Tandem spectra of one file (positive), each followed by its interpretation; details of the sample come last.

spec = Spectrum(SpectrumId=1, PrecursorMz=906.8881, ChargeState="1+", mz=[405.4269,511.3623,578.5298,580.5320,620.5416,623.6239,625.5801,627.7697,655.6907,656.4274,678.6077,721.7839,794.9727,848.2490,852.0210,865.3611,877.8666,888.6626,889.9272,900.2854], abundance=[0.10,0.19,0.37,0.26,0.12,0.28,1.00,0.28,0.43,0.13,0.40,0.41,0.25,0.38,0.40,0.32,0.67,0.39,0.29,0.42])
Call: Tentative composition C58H116NO5+. A better scan would help confirm this. Retention time: 73.4 min.

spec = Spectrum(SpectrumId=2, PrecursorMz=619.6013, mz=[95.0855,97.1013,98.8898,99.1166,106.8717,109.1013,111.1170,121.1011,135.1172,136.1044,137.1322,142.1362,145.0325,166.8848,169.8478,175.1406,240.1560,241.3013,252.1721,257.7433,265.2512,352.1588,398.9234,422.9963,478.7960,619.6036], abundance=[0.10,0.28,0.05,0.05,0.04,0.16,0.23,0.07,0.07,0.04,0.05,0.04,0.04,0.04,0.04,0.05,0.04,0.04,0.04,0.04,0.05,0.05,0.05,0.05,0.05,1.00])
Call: Tentative composition C41H79O3+. Retention time: 73.8 min.
Peak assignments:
  619.6036 C41H79O3+ (precursor)
  137.1322 C10H17+
  135.1172 C10H15+
  121.1011 C9H13+
  111.1170 C8H15+
  109.1013 C8H13+
  99.1166 C7H15+
  97.1013 C7H13+
  95.0855 C7H11+

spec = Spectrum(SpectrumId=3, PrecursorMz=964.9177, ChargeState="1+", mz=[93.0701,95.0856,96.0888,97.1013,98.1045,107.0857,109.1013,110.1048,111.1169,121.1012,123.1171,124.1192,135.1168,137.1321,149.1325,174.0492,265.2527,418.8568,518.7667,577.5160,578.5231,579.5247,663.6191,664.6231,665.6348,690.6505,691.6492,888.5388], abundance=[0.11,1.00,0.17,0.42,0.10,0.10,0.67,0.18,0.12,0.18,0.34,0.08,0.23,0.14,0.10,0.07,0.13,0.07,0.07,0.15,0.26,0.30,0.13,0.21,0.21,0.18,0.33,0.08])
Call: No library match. Formula: undetermined. Fragments with one fitting formula: 149.1325 C11H17+, 137.1321 C10H17+, 135.1168 C10H15+, 123.1171 C9H15+, 121.1012 C9H13+, 111.1169 C8H15+, 109.1013 C8H13+, 107.0857 C8H11+, 97.1013 C7H13+, 95.0856 C7H11+, 93.0701 C7H9+. Retention time: 73.2 min.

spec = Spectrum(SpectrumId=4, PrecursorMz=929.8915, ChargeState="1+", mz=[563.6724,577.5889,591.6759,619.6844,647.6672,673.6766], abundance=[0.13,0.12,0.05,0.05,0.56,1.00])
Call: Tentative composition C61H117O5+. A better scan would help confirm this. Retention time: 73.6 min.

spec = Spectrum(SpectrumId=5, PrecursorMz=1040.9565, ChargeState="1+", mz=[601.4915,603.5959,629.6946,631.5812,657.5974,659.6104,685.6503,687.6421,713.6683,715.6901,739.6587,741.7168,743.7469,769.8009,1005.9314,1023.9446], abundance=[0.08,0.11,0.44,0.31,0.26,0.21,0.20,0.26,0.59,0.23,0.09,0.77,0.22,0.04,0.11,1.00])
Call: Tentative composition C67H126NO6+. Retention time: 73.2 min.

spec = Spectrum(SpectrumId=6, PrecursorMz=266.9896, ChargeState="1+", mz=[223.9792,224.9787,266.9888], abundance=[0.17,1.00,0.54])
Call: Reads as inorganic or metal-containing ion. (p = 0.80). Retention time: 74.5 min.

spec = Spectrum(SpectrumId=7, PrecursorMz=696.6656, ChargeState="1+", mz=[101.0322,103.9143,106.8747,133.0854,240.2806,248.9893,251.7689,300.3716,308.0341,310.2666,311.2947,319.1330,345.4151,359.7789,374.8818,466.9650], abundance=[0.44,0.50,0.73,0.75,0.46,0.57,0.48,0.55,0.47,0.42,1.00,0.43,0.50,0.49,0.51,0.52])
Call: Tentative composition C47H86NO2+. A better scan would help confirm this. Retention time: 73.6 min.

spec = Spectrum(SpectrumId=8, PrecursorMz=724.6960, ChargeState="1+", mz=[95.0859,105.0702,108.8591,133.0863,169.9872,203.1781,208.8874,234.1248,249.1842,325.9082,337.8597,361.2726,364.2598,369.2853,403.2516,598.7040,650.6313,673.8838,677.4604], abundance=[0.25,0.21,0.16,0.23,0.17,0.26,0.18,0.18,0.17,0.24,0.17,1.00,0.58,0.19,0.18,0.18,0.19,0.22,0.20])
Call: Tentative composition C49H90NO2+. A better scan would help confirm this. Retention time: 74.4 min.

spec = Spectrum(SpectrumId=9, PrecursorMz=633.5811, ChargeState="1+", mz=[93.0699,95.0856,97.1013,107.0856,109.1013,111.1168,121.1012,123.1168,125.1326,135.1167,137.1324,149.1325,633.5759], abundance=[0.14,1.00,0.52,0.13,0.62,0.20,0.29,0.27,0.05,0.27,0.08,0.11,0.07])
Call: Tentative composition C41H77O4+. (p = 0.81). Retention time: 73.0 min.
Peak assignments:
  633.5759 C41H77O4+ (precursor)
  149.1325 C11H17+
  137.1324 C10H17+
  135.1167 C10H15+
  125.1326 C9H17+
  123.1168 C9H15+
  121.1012 C9H13+
  111.1168 C8H15+
  109.1013 C8H13+
  107.0856 C8H11+
  97.1013 C7H13+
  95.0856 C7H11+
  93.0699 C7H9+

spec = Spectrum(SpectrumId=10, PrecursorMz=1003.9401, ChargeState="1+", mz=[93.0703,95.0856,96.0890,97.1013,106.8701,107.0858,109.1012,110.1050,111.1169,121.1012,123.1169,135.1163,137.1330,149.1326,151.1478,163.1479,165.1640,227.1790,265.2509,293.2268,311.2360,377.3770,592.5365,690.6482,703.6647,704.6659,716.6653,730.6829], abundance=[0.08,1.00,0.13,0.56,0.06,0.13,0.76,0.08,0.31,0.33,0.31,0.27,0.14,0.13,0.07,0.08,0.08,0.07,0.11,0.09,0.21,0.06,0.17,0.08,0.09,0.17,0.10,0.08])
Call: Tentative composition C64H124NO6+. Retention time: 73.4 min.

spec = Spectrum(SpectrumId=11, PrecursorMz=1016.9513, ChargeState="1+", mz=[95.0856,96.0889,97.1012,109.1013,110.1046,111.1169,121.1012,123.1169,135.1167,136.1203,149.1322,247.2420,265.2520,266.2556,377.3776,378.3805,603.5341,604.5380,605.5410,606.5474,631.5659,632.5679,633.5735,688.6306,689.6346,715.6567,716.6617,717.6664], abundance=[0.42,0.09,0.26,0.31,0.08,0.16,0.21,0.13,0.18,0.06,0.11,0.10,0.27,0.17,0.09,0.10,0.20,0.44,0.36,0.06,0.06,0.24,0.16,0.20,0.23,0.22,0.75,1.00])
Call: Composition C65H124NO6+; not identified further. What was isolated is the M+2 isotope of that ion. (p = 0.93). Retention time: 73.1 min.

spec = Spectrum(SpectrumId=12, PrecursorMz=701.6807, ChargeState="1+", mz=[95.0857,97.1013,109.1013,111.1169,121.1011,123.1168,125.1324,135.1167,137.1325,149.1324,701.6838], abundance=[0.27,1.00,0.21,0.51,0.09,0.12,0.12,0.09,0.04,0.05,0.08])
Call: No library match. Candidate ion formulas, none certain: C47H89O3+, score 0.89. Top candidate: [M+H]+ of C47H88O3. Assuming C47H89O3+: fragment formulas: 149.1324 C11H17+, 137.1325 C10H17+, 135.1167 C10H15+, 125.1324 C9H17+, 123.1168 C9H15+, 121.1011 C9H13+, 111.1169 C8H15+, 109.1013 C8H13+, 97.1013 C7H13+, 95.0857 C7H11+. Retention time: 74.1 min.

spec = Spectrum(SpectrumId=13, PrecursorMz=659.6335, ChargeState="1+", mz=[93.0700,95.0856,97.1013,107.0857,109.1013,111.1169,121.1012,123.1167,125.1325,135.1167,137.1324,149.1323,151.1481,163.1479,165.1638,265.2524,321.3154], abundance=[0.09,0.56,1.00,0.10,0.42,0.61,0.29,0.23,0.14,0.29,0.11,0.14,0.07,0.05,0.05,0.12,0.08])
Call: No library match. Candidate ion formulas, none certain: C44H83O3+, score 0.84. Assuming C44H83O3+: fragment formulas: 321.3154 C22H41O+, 265.2524 C18H33O+, 165.1638 C12H21+, 163.1479 C12H19+, 151.1481 C11H19+, 149.1323 C11H17+, 137.1324 C10H17+, 135.1167 C10H15+, 125.1325 C9H17+, 123.1167 C9H15+, 121.1012 C9H13+, 111.1169 C8H15+, 109.1013 C8H13+, 107.0857 C8H11+, 97.1013 C7H13+, 95.0856 C7H11+, 93.0700 C7H9+. Retention time: 73.4 min.

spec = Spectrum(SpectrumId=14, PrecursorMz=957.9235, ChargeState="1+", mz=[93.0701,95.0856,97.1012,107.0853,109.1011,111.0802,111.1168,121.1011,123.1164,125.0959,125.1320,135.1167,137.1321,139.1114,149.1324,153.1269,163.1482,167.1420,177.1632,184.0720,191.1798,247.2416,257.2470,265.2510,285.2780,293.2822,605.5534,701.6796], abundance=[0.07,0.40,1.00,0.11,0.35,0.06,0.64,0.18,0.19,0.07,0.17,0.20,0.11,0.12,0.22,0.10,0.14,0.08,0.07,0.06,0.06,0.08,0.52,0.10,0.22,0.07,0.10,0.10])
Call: Tentative composition C63H121O5+. Retention time: 74.2 min.
Peak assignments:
  701.6796 C47H89O3+
  285.2780 C18H37O2+
  257.2470 C16H33O2+
  247.2416 C18H31+
  191.1798 C14H23+
  177.1632 C13H21+
  163.1482 C12H19+
  153.1269 C10H17O+
  149.1324 C11H17+
  139.1114 C9H15O+
  137.1321 C10H17+
  135.1167 C10H15+
  125.1320 C9H17+
  125.0959 C8H13O+
  123.1164 C9H15+
  121.1011 C9H13+
  111.1168 C8H15+
  111.0802 C7H11O+
  109.1011 C8H13+
  107.0853 C8H11+
  97.1012 C7H13+
  95.0856 C7H11+
  93.0701 C7H9+

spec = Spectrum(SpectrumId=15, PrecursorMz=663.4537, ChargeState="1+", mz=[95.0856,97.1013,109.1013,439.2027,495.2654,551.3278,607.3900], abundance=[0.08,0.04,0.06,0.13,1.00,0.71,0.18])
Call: [M+H]+ of C42H63O4P, probably Tris(2,4-di-tert-butylphenyl)phosphate, CC(C)(C)c1ccc(OP(=O)(Oc2ccc(C(C)(C)C)cc2C(C)(C)C)Oc2ccc(C(C)(C)C)cc2C(C)(C)C)c(C(C)(C)C)c1. Class: Organic phosphoric acids and derivatives. (p = 0.79). Retention time: 73.4 min.
Candidates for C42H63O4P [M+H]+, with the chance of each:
  Tris(2,4-di-tert-butylphenyl)phosphate, CC(C)(C)c1ccc(OP(=O)(Oc2ccc(C(C)(C)C)cc2C(C)(C)C)Oc2ccc(C(C)(C)C)cc2C(C)(C)C)c(C(C)(C)C)c1, p=0.79
  tris(3,5-ditert-butylphenyl) phosphate, CC(C)(C)c1cc(OP(=O)(Oc2cc(C(C)(C)C)cc(C(C)(C)C)c2)Oc2cc(C(C)(C)C)cc(C(C)(C)C)c2)cc(C(C)(C)C)c1, p=0.04
  none of these, p=0.17
Peak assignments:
  607.3900 C38H56O4P+
  551.3278 C34H48O4P+
  495.2654 C30H40O4P+
  439.2027 C26H32O4P+
  109.1013 C8H13+
  97.1013 C7H13+
  95.0856 C7H11+

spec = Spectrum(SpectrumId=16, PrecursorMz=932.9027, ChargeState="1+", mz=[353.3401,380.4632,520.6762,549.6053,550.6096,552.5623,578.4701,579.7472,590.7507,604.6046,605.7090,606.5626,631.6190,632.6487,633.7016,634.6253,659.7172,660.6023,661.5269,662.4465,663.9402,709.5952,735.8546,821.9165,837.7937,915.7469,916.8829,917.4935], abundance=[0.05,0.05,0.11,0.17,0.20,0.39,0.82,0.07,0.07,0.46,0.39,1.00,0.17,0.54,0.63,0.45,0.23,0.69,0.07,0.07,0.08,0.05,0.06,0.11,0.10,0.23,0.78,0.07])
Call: Tentative composition C60H118NO5+. A better scan would help confirm this. Retention time: 73.3 min.

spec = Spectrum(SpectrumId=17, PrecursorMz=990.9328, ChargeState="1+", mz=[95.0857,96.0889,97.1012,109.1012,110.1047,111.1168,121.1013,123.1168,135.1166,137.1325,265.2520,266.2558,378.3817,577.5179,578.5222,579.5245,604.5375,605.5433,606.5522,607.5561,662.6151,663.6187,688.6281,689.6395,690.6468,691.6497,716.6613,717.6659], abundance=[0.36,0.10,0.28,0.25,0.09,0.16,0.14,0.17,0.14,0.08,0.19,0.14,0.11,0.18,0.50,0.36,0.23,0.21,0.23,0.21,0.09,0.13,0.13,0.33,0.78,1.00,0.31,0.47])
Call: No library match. Formula: undetermined. Fragments with one fitting formula: 137.1325 C10H17+, 135.1166 C10H15+, 123.1168 C9H15+, 121.1013 C9H13+, 111.1168 C8H15+, 109.1012 C8H13+, 97.1012 C7H13+, 95.0857 C7H11+. Retention time: 73.2 min.

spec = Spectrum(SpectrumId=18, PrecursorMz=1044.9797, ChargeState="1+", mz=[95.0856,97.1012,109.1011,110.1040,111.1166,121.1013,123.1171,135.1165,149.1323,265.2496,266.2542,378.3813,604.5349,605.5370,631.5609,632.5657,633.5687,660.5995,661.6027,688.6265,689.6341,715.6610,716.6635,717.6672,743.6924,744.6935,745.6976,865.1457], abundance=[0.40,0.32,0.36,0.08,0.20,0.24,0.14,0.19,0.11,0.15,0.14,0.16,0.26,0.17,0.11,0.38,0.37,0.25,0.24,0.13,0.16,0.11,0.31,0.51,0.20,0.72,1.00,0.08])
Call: Tentative composition C67H128NO6+. What was isolated is the M+2 isotope of that ion. (p = 0.73). Retention time: 73.7 min.

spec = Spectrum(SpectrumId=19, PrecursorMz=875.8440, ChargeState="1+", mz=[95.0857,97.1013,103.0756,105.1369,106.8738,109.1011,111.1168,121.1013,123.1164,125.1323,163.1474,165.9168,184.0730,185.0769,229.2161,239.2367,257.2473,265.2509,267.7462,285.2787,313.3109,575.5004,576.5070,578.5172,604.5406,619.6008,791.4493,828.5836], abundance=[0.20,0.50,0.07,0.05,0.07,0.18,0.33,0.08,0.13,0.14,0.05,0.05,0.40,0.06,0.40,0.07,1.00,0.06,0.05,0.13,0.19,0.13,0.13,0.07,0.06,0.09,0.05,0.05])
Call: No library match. Formula: undetermined. Fragments with one fitting formula: 163.1474 C12H19+, 125.1323 C9H17+, 123.1164 C9H15+, 121.1013 C9H13+, 111.1168 C8H15+, 109.1011 C8H13+, 103.0756 C5H11O2+, 97.1013 C7H13+, 95.0857 C7H11+. Retention time: 73.1 min.

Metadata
Source: Homo sapiens
Instrument: LTQ Orbitrap Velos
Time: 24 h
Treatment: mock infection
Extract: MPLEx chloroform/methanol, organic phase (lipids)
Material: cultured lung cells, lipid extract
Method: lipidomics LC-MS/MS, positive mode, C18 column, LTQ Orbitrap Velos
Strain: Calu-3
Title: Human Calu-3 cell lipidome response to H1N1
Tags: omics, lipidomics, H7N9
MassIVE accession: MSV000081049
